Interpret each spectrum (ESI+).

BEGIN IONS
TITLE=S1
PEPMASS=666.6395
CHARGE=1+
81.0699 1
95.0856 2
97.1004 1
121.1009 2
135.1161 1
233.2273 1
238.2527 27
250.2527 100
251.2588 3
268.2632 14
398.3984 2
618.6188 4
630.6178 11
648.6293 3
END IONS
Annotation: Probably Cer 42:1;O3, C42H83NO4, as [M+H]+. tR 18.8 min. CE 30.

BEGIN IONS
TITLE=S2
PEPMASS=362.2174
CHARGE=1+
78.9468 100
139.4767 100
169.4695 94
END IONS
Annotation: Best ion formula, uncertain: C17H32NO7+. This scan alone may not settle the call. Some main peaks are unassigned, so the spectrum may be mixed. tR 18.8 min. CE 30.

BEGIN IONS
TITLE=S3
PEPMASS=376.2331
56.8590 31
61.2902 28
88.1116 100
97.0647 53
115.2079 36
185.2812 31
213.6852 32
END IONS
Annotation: Best ion formula, uncertain: C18H34NO7+. This scan alone may not settle the call. Some main peaks are unassigned, so the spectrum may be mixed. tR 18.8 min. CE 30.

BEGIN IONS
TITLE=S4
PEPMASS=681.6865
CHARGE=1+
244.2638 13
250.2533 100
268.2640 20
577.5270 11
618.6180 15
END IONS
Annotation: Main product ions: 618.6180 C41H80NO2+, 250.2533 C17H32N+, 244.2638 C15H34NO+. Probably Cer 43:1;O2, C43H85NO3, as [M+NH4]+. tR 18.8 min. CE 30.

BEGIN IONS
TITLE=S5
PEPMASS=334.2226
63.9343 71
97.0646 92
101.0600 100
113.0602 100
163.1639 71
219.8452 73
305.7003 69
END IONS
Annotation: The ion is C16H32NO6+. This scan alone may not settle the call. The spectrum may be mixed. tR 18.8 min. CE 30.

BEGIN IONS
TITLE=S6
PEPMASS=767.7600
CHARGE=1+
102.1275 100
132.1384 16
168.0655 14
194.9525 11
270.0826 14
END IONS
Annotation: Small ions: 168.0655 C8H10NO3+, 132.1384 C7H18NO+, 102.1275 C6H16N+. tR 18.8 min. CE 30.

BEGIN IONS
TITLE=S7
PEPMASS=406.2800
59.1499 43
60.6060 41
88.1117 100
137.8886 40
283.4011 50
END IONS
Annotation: Best ion formula, uncertain: C20H40NO7+. This scan alone may not settle the call. Some main peaks are unassigned, so the spectrum may be mixed. The spectrum may be mixed. tR 18.8 min. CE 30.

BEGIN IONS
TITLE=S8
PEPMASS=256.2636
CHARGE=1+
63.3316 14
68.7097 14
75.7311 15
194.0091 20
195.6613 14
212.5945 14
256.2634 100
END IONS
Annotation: Best ion formula, uncertain: C16H34NO+. May be an in-source fragment. tR 18.8 min. CE 30.

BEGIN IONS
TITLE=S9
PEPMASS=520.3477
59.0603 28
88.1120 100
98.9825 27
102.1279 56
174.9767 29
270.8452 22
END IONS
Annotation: Small ions: 102.1279 C6H16N+, 88.1120 C5H14N+, 59.0603 C2H7N2+. The spectrum may be mixed. tR 18.8 min. CE 30.

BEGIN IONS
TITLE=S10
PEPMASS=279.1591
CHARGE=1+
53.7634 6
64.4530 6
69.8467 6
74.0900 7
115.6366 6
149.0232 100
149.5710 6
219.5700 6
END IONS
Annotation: Ion C16H23O4+, likely [M+H]+ of C16H22O4; structure open. Class: Benzene and substituted derivatives. This scan alone may not settle the call. tR 18.8 min. CE 30.
Ranked candidates for C16H22O4 [M+H]+: Dibutyl phthalate, CCCCOC(=O)c1ccccc1C(=O)OCCCC: 0.29; Diisobutyl phthalate, CC(C)COC(=O)c1ccccc1C(=O)OCC(C)C: 0.06; not listed: 0.65

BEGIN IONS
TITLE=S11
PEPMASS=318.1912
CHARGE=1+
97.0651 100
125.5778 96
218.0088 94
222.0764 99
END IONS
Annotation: Best ion formula, uncertain: C15H28NO6+. This scan alone may not settle the call. Some main peaks are unassigned, so the spectrum may be mixed. tR 18.8 min. CE 30.

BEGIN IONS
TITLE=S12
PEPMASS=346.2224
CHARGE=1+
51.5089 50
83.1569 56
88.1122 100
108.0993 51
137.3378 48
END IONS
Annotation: Best ion formula, uncertain: C17H32NO6+. This scan alone may not settle the call. Some main peaks are unassigned, so the spectrum may be mixed. tR 18.8 min. CE 30.

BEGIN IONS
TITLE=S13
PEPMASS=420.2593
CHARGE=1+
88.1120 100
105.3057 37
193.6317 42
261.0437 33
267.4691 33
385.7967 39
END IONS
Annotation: Best ion formula, uncertain: C20H38NO8+. Another ion of the same compound would help confirm this. Some main peaks are unassigned, so the spectrum may be mixed. tR 18.8 min. CE 30.

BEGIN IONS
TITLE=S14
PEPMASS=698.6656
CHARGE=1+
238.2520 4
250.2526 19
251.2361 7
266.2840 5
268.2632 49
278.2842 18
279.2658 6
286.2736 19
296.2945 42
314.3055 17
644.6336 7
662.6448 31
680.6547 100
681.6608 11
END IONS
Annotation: Ion C43H88NO5+, likely [M+H]+ of C43H87NO5; structure open. Class: Sphingolipids. tR 18.8 min. CE 30.

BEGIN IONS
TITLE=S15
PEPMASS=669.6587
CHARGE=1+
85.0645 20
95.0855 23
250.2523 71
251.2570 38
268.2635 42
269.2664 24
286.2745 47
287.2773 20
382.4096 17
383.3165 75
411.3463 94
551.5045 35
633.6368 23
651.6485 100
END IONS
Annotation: Best ion formula, uncertain: C42H86NO4+. What was isolated is the M+1 isotope of that ion. tR 18.8 min. CE 30.

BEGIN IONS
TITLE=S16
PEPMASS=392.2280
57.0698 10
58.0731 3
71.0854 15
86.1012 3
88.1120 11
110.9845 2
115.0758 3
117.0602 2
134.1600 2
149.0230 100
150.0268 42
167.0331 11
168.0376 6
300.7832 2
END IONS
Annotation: Best ion formula, uncertain: C18H34NO8+. Another ion of the same compound would help confirm this. The spectrum may be mixed. tR 18.8 min. CE 30.

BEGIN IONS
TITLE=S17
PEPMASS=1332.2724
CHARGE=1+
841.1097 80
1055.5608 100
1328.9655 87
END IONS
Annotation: Best ion formula, uncertain: C84H167N2O8+. Another ion of the same compound would help confirm this. Some main peaks are unassigned, so the spectrum may be mixed. tR 18.8 min. CE 30.

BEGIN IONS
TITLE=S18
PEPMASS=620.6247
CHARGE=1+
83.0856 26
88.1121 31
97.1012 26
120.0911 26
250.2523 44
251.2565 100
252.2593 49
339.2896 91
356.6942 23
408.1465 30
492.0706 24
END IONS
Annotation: Best ion formula, uncertain: C41H80NO2+. What was isolated is the M+2 isotope of that ion. tR 18.8 min. CE 30.

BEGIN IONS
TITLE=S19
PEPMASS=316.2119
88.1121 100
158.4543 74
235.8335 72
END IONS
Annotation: Best ion formula, uncertain: C16H30NO5+. This scan alone may not settle the call. Some main peaks are unassigned, so the spectrum may be mixed. The spectrum may be mixed. tR 18.8 min. CE 30.

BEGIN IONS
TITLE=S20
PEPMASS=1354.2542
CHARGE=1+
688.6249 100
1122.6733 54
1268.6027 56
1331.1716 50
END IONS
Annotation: Best ion formula, uncertain: C84H166N2NaO8+. Another ion of the same compound would help confirm this. Some main peaks are unassigned, so the spectrum may be mixed. tR 18.8 min. CE 30.

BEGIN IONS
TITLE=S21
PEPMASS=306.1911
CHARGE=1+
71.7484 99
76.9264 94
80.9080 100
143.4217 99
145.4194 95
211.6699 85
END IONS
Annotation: Best ion formula, uncertain: C14H28NO6+. This scan alone may not settle the call. Some main peaks are unassigned, so the spectrum may be mixed. tR 18.8 min. CE 30.

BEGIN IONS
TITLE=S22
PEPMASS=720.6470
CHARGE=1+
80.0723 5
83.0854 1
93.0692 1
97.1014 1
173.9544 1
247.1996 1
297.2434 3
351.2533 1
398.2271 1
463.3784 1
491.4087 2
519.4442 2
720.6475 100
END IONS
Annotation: Best ion formula, uncertain: C43H87NNaO5+. Another ion of the same compound would help confirm this. tR 18.8 min. CE 30.

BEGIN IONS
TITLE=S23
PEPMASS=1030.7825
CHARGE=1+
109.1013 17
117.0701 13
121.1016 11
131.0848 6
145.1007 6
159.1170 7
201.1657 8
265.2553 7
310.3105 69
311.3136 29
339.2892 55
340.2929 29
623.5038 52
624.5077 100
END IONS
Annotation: Ion C61H109NO9P+, likely [M+H]+ of C61H108NO9P; structure open. Class: Glycerophospholipids. tR 18.8 min. CE 30.
Ranked candidates for C61H108NO9P [M+H]+: CCC=CCC=CCC=CCC=CCC=CCCCC(=O)OC(COC(=O)CCCCCCCC=CCCCCCCCC)COP(=O)(O)OCCNC(=O)CCCCCCCCCCCCCCCCC: 0.28; CCC=CCC=CCC=CCC=CCC=CCCCC(=O)OCC(COP(=O)(O)OCCNC(=O)CCCCCCCCCCCCCCCCC)OC(=O)CCCCCCCC=CCCCCCCCC: 0.19; not listed: 0.53

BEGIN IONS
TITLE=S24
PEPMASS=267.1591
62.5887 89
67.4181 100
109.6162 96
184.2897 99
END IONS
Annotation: Best ion formula, uncertain: C15H23O4+. This scan alone may not settle the call. Some main peaks are unassigned, so the spectrum may be mixed. tR 18.8 min. CE 30.

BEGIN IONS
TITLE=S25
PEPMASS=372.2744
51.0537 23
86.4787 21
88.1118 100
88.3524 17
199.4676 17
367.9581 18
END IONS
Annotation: Best ion formula, uncertain: C20H38NO5+. The spectrum may be mixed. tR 18.8 min. CE 30.

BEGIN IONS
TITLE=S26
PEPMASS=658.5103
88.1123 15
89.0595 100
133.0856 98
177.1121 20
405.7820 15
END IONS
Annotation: Main product ions: 177.1121 C8H17O4+, 133.0856 C6H13O3+, 89.0595 C4H9O2+. Best ion formula, uncertain: C33H72NO11+. Class: Organooxygen compounds. The spectrum may be mixed. tR 18.8 min. CE 30.
Ranked candidates for C33H68O11 [M+NH4]+: C13-Alcohol-10-ethoxylate, CCCCCCCCCCCCCOCCOCCOCCOCCOCCOCCOCCOCCOCCOCCO: 0.16; not listed: 0.84

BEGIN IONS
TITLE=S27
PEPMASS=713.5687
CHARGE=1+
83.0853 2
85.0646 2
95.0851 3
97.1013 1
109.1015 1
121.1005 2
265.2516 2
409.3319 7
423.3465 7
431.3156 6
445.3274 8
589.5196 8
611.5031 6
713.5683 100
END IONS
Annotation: Best ion formula, uncertain: C43H78NaO6+. tR 18.8 min. CE 30.

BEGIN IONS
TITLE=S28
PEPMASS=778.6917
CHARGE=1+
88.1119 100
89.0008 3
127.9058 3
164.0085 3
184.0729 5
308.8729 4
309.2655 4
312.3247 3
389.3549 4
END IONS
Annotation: Best ion formula, uncertain: C48H92NO6+. tR 18.8 min. CE 30.

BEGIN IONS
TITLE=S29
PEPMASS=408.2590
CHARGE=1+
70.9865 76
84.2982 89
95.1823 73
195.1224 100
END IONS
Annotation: Best ion formula, uncertain: C19H38NO8+. This scan alone may not settle the call. Some main peaks are unassigned, so the spectrum may be mixed. tR 18.8 min. CE 30.

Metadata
Source: Caenorhabditis elegans
Mass spectrometer: Thermo Orbitrap ID-X Tribrid
Study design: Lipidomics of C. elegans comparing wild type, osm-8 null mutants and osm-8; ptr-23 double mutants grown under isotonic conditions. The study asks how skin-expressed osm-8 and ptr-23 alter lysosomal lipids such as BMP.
Sample metadata: medium: NGM plates with OP50, 51 mM NaCl; method: positive mode lipidomics, C18; genotype: osm-8(dr170) ptr-23(dr180) double mutant; time: day 1 adult; material: whole worms (day 1 adults)
Data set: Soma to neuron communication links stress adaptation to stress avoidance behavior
